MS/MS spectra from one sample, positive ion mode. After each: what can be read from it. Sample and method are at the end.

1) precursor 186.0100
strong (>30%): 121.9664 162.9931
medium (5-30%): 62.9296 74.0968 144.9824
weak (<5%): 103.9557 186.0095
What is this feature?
Reads as inorganic or metal-containing ion. Retention time: 11.8 min.

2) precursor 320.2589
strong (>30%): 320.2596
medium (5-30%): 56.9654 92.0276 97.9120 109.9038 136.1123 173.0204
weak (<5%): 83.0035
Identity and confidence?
Ion formula C20H34NO2+; adduct and structure open. Retention time: 7.5 min.

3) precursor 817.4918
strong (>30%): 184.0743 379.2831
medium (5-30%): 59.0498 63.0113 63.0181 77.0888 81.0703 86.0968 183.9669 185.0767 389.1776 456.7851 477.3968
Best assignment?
Low-mass fragments fit 86.0968 C5H12N+, 81.0703 C6H9+, 59.0498 C3H7O+. Retention time: 7.9 min.

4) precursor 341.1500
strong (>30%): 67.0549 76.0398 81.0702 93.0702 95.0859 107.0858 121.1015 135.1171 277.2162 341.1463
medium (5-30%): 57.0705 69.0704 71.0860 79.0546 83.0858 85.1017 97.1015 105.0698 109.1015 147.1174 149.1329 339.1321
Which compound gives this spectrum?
Ranked ion formulas (unconfirmed): C19H21N2O4+, score 0.75. Top candidate: [M+H]+ of C19H20N2O4. Under C19H21N2O4+: fragments: 149.1329 C11H17+, 147.1174 C11H15+, 135.1171 C10H15+, 121.1015 C9H13+, 109.1015 C8H13+, 107.0858 C8H11+, 105.0698 C8H9+, 97.1015 C7H13+, 95.0859 C7H11+, 93.0702 C7H9+, 85.1017 C6H13+, 83.0858 C6H11+, 81.0702 C6H9+, 79.0546 C6H7+, 76.0398 C2H6NO2+, 71.0860 C5H11+, 69.0704 C5H9+, 67.0549 C5H7+, 57.0705 C4H9+. Retention time: 7.5 min.

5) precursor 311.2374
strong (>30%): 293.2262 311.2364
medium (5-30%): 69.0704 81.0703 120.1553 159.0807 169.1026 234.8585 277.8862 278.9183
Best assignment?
Best ion formula, uncertain: C22H31O+. Retention time: 8.6 min.
Ranked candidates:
  CC12CCC(O)CC1CCC1C2CCC23CC=CC(=O)C2CCC13 as [M+H-H2O]+: 0.09
  CC12CCC(O)CC1CCC1C2CCC23C=CC(=O)CC2CCC13 as [M+H-H2O]+: 0.05
  CC(C)=CCCC1=CC(c2ccccc2)C2CCCCC2(O)C1 as [M+H]+: 0.04
  other: 0.82
Peaks:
  311.2364 precursor
  293.2262 C22H29+ (H2O lost)
  159.0807 C11H11O+ (C11H20 lost)
  81.0703 C6H9+
  69.0704 C5H9+

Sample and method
Organism or sample type: Mus musculus
MS platform: Q Exactive
Preparation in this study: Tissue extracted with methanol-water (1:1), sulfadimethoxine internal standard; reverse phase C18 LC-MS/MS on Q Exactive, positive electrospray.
Material: ileum
Method: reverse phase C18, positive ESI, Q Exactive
Extract: methanol-water (1:1)
Study: ABX 3D Mouse Plates 1-16
Accession: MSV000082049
